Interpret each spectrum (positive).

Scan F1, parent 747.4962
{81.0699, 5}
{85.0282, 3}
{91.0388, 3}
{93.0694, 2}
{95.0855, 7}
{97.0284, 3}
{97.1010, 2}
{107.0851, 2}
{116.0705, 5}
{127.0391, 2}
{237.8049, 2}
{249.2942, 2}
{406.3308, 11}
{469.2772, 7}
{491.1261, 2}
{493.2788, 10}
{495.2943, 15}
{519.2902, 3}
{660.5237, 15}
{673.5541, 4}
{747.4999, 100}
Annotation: By mass alone: 127.0391 C6H7O3+, 116.0705 C5H10NO2+, 107.0851 C8H11+, 97.1010 C7H13+, 97.0284 C5H5O2+, 95.0855 C7H11+, 93.0694 C7H9+, 91.0388 C3H7O3+, 85.0282 C4H5O2+, 81.0699 C6H9+. tR 10.0 min.

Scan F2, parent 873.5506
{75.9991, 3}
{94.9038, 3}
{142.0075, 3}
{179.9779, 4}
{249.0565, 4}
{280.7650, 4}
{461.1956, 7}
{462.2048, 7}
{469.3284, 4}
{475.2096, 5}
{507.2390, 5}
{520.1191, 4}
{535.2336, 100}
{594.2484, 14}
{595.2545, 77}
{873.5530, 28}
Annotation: Ion C54H73N4O6+, likely [M+H]+ of C54H72N4O6; structure open. Likely class: Tetrapyrroles and derivatives. tR 10.2 min.
Fragment ions: m/z 873.5530 C54H73N4O6+ precursor | m/z 595.2545 C34H35N4O6+ | m/z 594.2484 C34H34N4O6+• | m/z 535.2336 C32H31N4O4+ | m/z 507.2390 C31H31N4O3+ | m/z 469.3284 C25H45N2O6+
Structure candidates for C54H72N4O6 [M+H]+, most likely first: CCC1=C(C)c2cc3[nH]c(cc4nc(c5c6[nH]c(cc1n2)c(C)c6C(=O)C5C(=O)OC)C(CCC(=O)OCC=C(C)CCCC(C)CCCC(C)CCCC(C)C)C4C)c(C)c3C=O, p=30% | C=CC1=C(C)C2=NC1=CC1=NC(=CC3=C(C)C4=C(O)C(O)(C(=O)OC)C(=C5NC(=C2)CC5CCC(=O)OCC=C(C)CCCC(C)CCCC(C)CCCC(C)C)C4=N3)C(CC)=C1C, p=5% | something else, p=65%

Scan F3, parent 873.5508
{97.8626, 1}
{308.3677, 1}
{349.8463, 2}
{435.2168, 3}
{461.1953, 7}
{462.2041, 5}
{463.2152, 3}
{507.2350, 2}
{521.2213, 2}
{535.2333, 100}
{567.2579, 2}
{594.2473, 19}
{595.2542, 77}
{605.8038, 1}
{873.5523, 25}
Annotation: Ion C54H73N4O6+, likely [M+H]+ of C54H72N4O6; structure open. tR 10.2 min.
Fragment ions: m/z 873.5523 C54H73N4O6+ precursor | m/z 595.2542 C34H35N4O6+ | m/z 594.2473 C34H34N4O6+• | m/z 535.2333 C32H31N4O4+
Structure candidates for C54H72N4O6 [M+H]+, most likely first: CCC1=C(C)c2cc3[nH]c(cc4nc(c5c6[nH]c(cc1n2)c(C)c6C(=O)C5C(=O)OC)C(CCC(=O)OCC=C(C)CCCC(C)CCCC(C)CCCC(C)C)C4C)c(C)c3C=O, p=30% | C=CC1=C(C)C2=NC1=CC1=NC(=CC3=C(C)C4=C(O)C(O)(C(=O)OC)C(=C5NC(=C2)CC5CCC(=O)OCC=C(C)CCCC(C)CCCC(C)CCCC(C)C)C4=N3)C(CC)=C1C, p=5% | something else, p=65%

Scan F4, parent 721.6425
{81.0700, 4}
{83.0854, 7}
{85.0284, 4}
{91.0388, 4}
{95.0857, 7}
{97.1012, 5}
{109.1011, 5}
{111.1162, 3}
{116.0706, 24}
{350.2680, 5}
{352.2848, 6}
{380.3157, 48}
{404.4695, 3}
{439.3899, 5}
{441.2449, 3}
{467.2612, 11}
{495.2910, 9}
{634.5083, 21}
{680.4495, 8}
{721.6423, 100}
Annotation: By mass alone: 116.0706 C5H10NO2+, 111.1162 C8H15+, 109.1011 C8H13+, 97.1012 C7H13+, 95.0857 C7H11+, 91.0388 C3H7O3+, 85.0284 C4H5O2+, 83.0854 C6H11+, 81.0700 C6H9+. tR 9.8 min.

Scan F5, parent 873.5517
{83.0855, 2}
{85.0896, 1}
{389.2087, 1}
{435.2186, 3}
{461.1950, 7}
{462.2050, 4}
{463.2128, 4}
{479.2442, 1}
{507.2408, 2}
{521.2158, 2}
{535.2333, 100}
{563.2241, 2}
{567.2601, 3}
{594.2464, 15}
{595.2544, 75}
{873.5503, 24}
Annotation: Ion C54H73N4O6+, likely [M+H]+ of C54H72N4O6; structure open. tR 10.0 min.
Fragment ions: m/z 873.5503 C54H73N4O6+ precursor | m/z 595.2544 C34H35N4O6+ | m/z 594.2464 C34H34N4O6+• | m/z 535.2333 C32H31N4O4+
Structure candidates for C54H72N4O6 [M+H]+, most likely first: CCC1=C(C)c2cc3[nH]c(cc4nc(c5c6[nH]c(cc1n2)c(C)c6C(=O)C5C(=O)OC)C(CCC(=O)OCC=C(C)CCCC(C)CCCC(C)CCCC(C)C)C4C)c(C)c3C=O, p=30% | C=CC1=C(C)C2=NC1=CC1=NC(=CC3=C(C)C4=C(O)C(O)(C(=O)OC)C(=C5NC(=C2)CC5CCC(=O)OCC=C(C)CCCC(C)CCCC(C)CCCC(C)C)C4=N3)C(CC)=C1C, p=5% | something else, p=65%

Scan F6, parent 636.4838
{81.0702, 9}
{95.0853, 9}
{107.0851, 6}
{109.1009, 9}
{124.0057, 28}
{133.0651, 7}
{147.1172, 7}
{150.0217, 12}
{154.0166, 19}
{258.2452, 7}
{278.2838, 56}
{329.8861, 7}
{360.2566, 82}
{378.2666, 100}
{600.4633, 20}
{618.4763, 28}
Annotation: Ion C34H70NO7S+, likely [M+H]+ of C34H69NO7S; structure open. tR 9.9 min.
Fragment ions: m/z 618.4763 C34H68NO6S+ (loss of H2O) | m/z 600.4633 C34H66NO5S+ (loss of 2 H2O) | m/z 378.2666 C19H40NO4S+ | m/z 360.2566 C19H38NO3S+ | m/z 278.2838 C19H36N+ | m/z 154.0166 C3H8NO4S+ | m/z 150.0217 C4H8NO3S+ | m/z 147.1172 C11H15+ | m/z 133.0651 C9H9O+ | m/z 124.0057 C2H6NO3S+ | m/z 109.1009 C8H13+ | m/z 107.0851 C8H11+ | m/z 95.0853 C7H11+ | m/z 81.0702 C6H9+

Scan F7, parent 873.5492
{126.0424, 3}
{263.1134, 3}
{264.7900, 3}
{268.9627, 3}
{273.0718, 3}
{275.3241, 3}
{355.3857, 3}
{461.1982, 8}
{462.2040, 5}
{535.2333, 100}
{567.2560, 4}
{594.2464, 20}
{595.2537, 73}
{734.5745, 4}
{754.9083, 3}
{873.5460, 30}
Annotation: Ion C54H73N4O6+, likely [M+H]+ of C54H72N4O6; structure open. Likely class: Tetrapyrroles and derivatives. tR 9.9 min.
Fragment ions: m/z 873.5460 C54H73N4O6+ precursor | m/z 595.2537 C34H35N4O6+ | m/z 594.2464 C34H34N4O6+• | m/z 535.2333 C32H31N4O4+ | m/z 461.1982 C29H25N4O2+
Structure candidates for C54H72N4O6 [M+H]+, most likely first: CCC1=C(C)c2cc3[nH]c(cc4nc(c5c6[nH]c(cc1n2)c(C)c6C(=O)C5C(=O)OC)C(CCC(=O)OCC=C(C)CCCC(C)CCCC(C)CCCC(C)C)C4C)c(C)c3C=O, p=30% | C=CC1=C(C)C2=NC1=CC1=NC(=CC3=C(C)C4=C(O)C(O)(C(=O)OC)C(=C5NC(=C2)CC5CCC(=O)OCC=C(C)CCCC(C)CCCC(C)CCCC(C)C)C4=N3)C(CC)=C1C, p=5% | something else, p=65%

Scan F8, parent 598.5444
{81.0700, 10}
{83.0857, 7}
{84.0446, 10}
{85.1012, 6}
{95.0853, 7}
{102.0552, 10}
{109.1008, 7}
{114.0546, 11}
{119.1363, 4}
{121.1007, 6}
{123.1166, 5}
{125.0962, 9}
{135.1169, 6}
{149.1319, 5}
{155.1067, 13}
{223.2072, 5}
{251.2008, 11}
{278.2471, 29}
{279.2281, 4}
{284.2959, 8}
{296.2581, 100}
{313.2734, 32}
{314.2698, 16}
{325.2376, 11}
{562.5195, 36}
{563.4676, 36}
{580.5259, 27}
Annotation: Tentatively the lipid Cer 36:1;O4 (C36H71NO5, [M+H]+). tR 10.6 min.
Fragment ions: m/z 562.5195 C36H68NO3+ (loss of 2 H2O) | m/z 325.2376 C19H33O4+ | m/z 314.2698 C18H36NO3+ | m/z 313.2734 C19H37O3+ | m/z 296.2581 C18H34NO2+ | m/z 284.2959 C18H38NO+ | m/z 278.2471 C18H32NO+ | m/z 251.2008 C16H27O2+ | m/z 155.1067 C9H15O2+ | m/z 149.1319 C11H17+ | m/z 135.1169 C10H15+ | m/z 125.0962 C8H13O+ | m/z 123.1166 C9H15+ | m/z 121.1007 C9H13+ | m/z 114.0546 C5H8NO2+ | m/z 109.1008 C8H13+ | m/z 102.0552 C4H8NO2+ | m/z 95.0853 C7H11+ | m/z 85.1012 C6H13+ | m/z 84.0446 C4H6NO+ | m/z 83.0857 C6H11+ | m/z 81.0700 C6H9+

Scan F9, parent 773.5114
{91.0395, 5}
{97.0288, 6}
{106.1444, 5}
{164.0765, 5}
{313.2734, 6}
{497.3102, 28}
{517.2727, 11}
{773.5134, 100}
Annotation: By mass alone: 97.0288 C5H5O2+, 91.0395 C3H7O3+. tR 10.5 min.

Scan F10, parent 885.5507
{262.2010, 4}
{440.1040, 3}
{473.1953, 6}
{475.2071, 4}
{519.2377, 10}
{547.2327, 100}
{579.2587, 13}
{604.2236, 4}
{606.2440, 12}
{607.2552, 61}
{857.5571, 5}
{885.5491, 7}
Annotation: Tentatively Pheophytin-b, C=Cc1c(C)c2cc3nc(c4c5[nH]c(cc6nc(cc1[nH]2)C(C=O)=C6CC)c(C)c5C(=O)C4C(=O)OC)C(CCC(=O)OCC=C(C)CCCC(C)CCCC(C)CCCC(C)C)C3C or a related isomer (C55H72N4O6, [M+H]+). tR 10.7 min.
Fragment ions: m/z 885.5491 C55H73N4O6+ precursor | m/z 857.5571 C54H73N4O5+ (loss of CO) | m/z 607.2552 C35H35N4O6+ | m/z 579.2587 C34H35N4O5+ | m/z 547.2327 C33H31N4O4+ | m/z 519.2377 C32H31N4O3+
Structure candidates for C55H72N4O6 [M+H]+, most likely first: Pheophytin-b, C=Cc1c(C)c2cc3nc(c4c5[nH]c(cc6nc(cc1[nH]2)C(C=O)=C6CC)c(C)c5C(=O)C4C(=O)OC)C(CCC(=O)OCC=C(C)CCCC(C)CCCC(C)CCCC(C)C)C3C, p=66% | something else, p=34%

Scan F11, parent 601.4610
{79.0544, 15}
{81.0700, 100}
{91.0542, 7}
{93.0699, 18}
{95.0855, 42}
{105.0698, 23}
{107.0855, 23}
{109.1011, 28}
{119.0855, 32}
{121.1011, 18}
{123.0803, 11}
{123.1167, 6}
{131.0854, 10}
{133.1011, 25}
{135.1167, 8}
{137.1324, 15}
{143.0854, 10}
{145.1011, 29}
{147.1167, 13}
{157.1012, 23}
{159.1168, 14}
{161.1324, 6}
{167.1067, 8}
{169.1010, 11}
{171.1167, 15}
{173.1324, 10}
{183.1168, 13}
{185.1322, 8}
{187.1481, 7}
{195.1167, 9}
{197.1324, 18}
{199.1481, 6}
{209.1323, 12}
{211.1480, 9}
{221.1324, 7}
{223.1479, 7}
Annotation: Formula candidates: C41H61O3+ (score 0.69, explains 100%). If right, neutral C41H60O3, [M+H]+. If C41H61O3+: fragments: 223.1479 C17H19+, 221.1324 C17H17+, 211.1480 C16H19+, 209.1323 C16H17+, 199.1481 C15H19+, 197.1324 C15H17+, 195.1167 C15H15+, 187.1481 C14H19+, 185.1322 C14H17+, 183.1168 C14H15+, 173.1324 C13H17+, 171.1167 C13H15+, 169.1010 C13H13+, 167.1067 C10H15O2+, 161.1324 C12H17+, 159.1168 C12H15+, 157.1012 C12H13+, 147.1167 C11H15+, 145.1011 C11H13+, 143.0854 C11H11+, 137.1324 C10H17+, 135.1167 C10H15+, 133.1011 C10H13+, 131.0854 C10H11+, 123.1167 C9H15+, 123.0803 C8H11O+, 121.1011 C9H13+, 119.0855 C9H11+, 109.1011 C8H13+, 107.0855 C8H11+, 105.0698 C8H9+, 95.0855 C7H11+, 93.0699 C7H9+, 91.0542 C7H7+, 81.0700 C6H9+, 79.0544 C6H7+. tR 10.0 min.

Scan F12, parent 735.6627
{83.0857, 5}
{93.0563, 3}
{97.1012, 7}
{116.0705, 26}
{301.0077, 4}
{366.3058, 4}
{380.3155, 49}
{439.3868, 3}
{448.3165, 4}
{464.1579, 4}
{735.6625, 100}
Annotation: By mass alone: 116.0705 C5H10NO2+, 97.1012 C7H13+, 83.0857 C6H11+. tR 10.7 min.

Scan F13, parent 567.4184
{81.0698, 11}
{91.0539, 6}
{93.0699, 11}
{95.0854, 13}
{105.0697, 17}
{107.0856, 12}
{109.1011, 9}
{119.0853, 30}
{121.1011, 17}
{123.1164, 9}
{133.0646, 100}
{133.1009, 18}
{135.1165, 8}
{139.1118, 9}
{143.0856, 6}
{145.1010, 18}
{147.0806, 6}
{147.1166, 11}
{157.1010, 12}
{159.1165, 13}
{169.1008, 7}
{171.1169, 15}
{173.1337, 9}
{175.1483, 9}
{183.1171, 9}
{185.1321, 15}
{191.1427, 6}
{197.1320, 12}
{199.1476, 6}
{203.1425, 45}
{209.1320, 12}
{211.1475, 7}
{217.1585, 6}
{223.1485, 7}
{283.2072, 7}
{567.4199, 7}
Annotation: Tentatively 4'-hydroxyechinenone, CC(C=CC=C(C)C=CC1=C(C)C(=O)CCC1(C)C)=CC=CC=C(C)C=CC=C(C)C=CC1=C(C)C(O)CCC1(C)C or a related isomer (C40H54O2, [M+H]+). tR 9.8 min.
Fragment ions: m/z 567.4199 C40H55O2+ precursor | m/z 223.1485 C17H19+ | m/z 217.1585 C15H21O+ | m/z 211.1475 C16H19+ | m/z 209.1320 C16H17+ | m/z 203.1425 C14H19O+ | m/z 199.1476 C15H19+ | m/z 197.1320 C15H17+ | m/z 191.1427 C13H19O+ | m/z 185.1321 C14H17+ | m/z 183.1171 C14H15+ | m/z 175.1483 C13H19+ | m/z 171.1169 C13H15+ | m/z 169.1008 C13H13+ | m/z 159.1165 C12H15+ | m/z 157.1010 C12H13+ | m/z 147.1166 C11H15+ | m/z 147.0806 C10H11O+ | m/z 145.1010 C11H13+ | m/z 143.0856 C11H11+ | m/z 139.1118 C9H15O+ | m/z 135.1165 C10H15+ | m/z 133.1009 C10H13+ | m/z 133.0646 C9H9O+ | m/z 123.1164 C9H15+ | m/z 121.1011 C9H13+ | m/z 119.0853 C9H11+ | m/z 109.1011 C8H13+ | m/z 107.0856 C8H11+ | m/z 105.0697 C8H9+ | m/z 95.0854 C7H11+ | m/z 93.0699 C7H9+ | m/z 91.0539 C7H7+ | m/z 81.0698 C6H9+
Structure candidates for C40H54O2 [M+H]+, most likely first: 3'-Hydroxyechinenone, CC(C=CC=C(C)C=CC1=C(C)CC(O)CC1(C)C)=CC=CC=C(C)C=CC=C(C)C=CC1=C(C)C(=O)CCC1(C)C, p=17% | 4'-hydroxyechinenone, CC(C=CC=C(C)C=CC1=C(C)C(=O)CCC1(C)C)=CC=CC=C(C)C=CC=C(C)C=CC1=C(C)C(O)CCC1(C)C, p=10% | CC(C=CC=C(C)C=CC1=C(C)C(=O)CCC1(C)C)=CC=CC=C(C)C=CC=C(C)C=CC1=C(C)CCC(O)C1(C)C, p=4% | something else, p=69%

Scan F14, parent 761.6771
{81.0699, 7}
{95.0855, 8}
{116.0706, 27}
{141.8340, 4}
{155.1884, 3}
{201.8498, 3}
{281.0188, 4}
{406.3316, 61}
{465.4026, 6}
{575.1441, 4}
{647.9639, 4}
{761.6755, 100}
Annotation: By mass alone: 116.0706 C5H10NO2+, 95.0855 C7H11+, 81.0699 C6H9+. tR 10.6 min.

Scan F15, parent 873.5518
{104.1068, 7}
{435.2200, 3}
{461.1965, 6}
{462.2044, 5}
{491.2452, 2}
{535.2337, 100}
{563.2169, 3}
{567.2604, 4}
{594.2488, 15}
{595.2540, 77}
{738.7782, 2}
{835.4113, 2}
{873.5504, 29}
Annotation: Ion C54H73N4O6+, likely [M+H]+ of C54H72N4O6; structure open. tR 9.8 min.
Fragment ions: m/z 873.5504 C54H73N4O6+ precursor | m/z 595.2540 C34H35N4O6+ | m/z 594.2488 C34H34N4O6+• | m/z 535.2337 C32H31N4O4+ | m/z 104.1068 C5H14NO+
Structure candidates for C54H72N4O6 [M+H]+, most likely first: CCC1=C(C)c2cc3[nH]c(cc4nc(c5c6[nH]c(cc1n2)c(C)c6C(=O)C5C(=O)OC)C(CCC(=O)OCC=C(C)CCCC(C)CCCC(C)CCCC(C)C)C4C)c(C)c3C=O, p=30% | C=CC1=C(C)C2=NC1=CC1=NC(=CC3=C(C)C4=C(O)C(O)(C(=O)OC)C(=C5NC(=C2)CC5CCC(=O)OCC=C(C)CCCC(C)CCCC(C)CCCC(C)C)C4=N3)C(CC)=C1C, p=5% | something else, p=65%

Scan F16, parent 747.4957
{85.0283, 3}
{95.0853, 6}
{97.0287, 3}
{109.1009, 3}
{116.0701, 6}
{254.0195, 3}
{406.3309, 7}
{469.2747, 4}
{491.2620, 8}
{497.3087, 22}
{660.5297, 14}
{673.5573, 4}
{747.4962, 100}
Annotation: By mass alone: 116.0701 C5H10NO2+, 109.1009 C8H13+, 97.0287 C5H5O2+, 95.0853 C7H11+, 85.0283 C4H5O2+. tR 10.2 min.

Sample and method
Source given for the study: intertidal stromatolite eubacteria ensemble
Mass spectrometer: Q Exactive
Preparation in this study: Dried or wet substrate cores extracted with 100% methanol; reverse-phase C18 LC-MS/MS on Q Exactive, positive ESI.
Study design: Stromatolite substrate cores from an intertidal barrage pool were sampled in triplicate at flagged sites over two days, with a few samples from a second site. The study profiles metabolites by depth in the core and by pool region, paired with water DOM samples.
Setting: Inflow of pool
Method: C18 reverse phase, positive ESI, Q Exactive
Time: day 2
Extract: methanol (100%)
Core depth: bottom
Material: stromatolite substrate core
Project: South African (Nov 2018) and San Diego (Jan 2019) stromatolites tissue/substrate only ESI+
